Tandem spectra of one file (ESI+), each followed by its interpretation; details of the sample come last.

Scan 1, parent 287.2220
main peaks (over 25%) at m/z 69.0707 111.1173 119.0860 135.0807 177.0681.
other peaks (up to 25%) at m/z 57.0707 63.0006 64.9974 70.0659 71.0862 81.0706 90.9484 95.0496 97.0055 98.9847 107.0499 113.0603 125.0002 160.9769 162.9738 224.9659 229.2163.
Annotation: Likely formula C16H30O4 ([M+H]+, ion C16H31O4+). (p = 0.78). Elutes at 285 s.
Peaks: 57.0707 = C4H9+; 69.0707 = C5H9+; 71.0862 = C5H11+; 81.0706 = C6H9+; 95.0496 = C6H7O+; 107.0499 = C7H7O+; 111.1173 = C8H15+; 113.0603 = C6H9O2+; 119.0860 = C9H11+; 135.0807 = C9H11O+

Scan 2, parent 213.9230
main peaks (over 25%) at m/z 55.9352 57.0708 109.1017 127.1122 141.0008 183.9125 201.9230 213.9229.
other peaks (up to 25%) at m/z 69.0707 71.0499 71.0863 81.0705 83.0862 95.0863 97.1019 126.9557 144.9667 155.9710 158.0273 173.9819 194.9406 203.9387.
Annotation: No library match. No formula scored well. Mass differences fit CH2O to 183.9125. Elutes at 287 s.

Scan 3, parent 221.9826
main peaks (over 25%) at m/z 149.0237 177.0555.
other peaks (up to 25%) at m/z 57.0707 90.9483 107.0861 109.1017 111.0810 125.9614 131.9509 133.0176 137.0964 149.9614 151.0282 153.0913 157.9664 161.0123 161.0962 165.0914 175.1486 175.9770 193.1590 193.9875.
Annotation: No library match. No formula scored well. Mass differences fit CH2O2 to 175.9770, CH2O2 + H2O to 157.9664. Elutes at 287 s.

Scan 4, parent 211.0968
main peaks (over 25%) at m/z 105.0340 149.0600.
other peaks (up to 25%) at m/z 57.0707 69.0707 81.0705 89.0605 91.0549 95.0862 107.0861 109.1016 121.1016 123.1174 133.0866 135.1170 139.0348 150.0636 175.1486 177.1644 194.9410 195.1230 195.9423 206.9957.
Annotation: [M+H]+ of C11H14O4, probably 2-(2-Hydroxyethoxy)ethyl benzoate, O=C(OCCOCCO)c1ccccc1. Class: Benzene and substituted derivatives. (p = 0.71). Elutes at 284 s.
Ranked candidates for C11H14O4 [M+H]+: 2-(2-Hydroxyethoxy)ethyl benzoate, O=C(OCCOCCO)c1ccccc1 71%; other 29%
Peaks: 57.0707 = C4H9+; 69.0707 = C5H9+; 81.0705 = C6H9+; 89.0605 = C4H9O2+ (*CCOCCO); 91.0549 = C7H7+; 95.0862 = C7H11+; 105.0340 = C7H5O+ benzoyl; 107.0861 = C8H11+; 109.1016 = C8H13+; 121.1016 = C9H13+ loss of C2H2O4; 123.1174 = C9H15+ loss of C2O4; 149.0600 = C9H9O2+ (*CCOC(=O)c1ccccc1)

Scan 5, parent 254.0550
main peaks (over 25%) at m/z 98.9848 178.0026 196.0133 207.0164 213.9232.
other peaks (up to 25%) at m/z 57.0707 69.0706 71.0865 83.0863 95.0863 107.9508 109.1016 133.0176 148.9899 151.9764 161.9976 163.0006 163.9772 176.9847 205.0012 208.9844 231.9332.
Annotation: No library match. No formula scored well. Elutes at 287 s.

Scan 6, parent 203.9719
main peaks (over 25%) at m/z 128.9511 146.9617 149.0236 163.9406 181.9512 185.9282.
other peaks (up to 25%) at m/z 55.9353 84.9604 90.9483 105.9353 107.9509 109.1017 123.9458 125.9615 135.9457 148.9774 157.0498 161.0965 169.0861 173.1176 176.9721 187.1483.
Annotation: Likely iron adduct ion: FeC5H8O5+. (p = 0.92). Elutes at 288 s.

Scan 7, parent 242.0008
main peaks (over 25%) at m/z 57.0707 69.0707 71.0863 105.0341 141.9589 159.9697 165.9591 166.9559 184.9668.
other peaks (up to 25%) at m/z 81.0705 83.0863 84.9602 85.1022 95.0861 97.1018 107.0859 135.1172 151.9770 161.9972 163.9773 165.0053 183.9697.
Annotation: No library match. No formula scored well. Elutes at 288 s.

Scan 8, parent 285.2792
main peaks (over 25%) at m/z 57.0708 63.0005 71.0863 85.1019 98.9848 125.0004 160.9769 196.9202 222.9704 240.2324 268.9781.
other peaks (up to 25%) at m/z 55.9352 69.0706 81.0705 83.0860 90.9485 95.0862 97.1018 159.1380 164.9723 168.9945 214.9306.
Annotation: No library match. No formula scored well. Fragments with one fitting formula: 97.1018 C7H13+, 85.1019 C6H13+, 83.0860 C6H11+, 81.0705 C6H9+, 71.0863 C5H11+, 69.0706 C5H9+, 57.0708 C4H9+. Elutes at 288 s.

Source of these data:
Source given for the study: environmental samples
Sample metadata: method: amino acid targeted analysis; material: fracking fluid
Title: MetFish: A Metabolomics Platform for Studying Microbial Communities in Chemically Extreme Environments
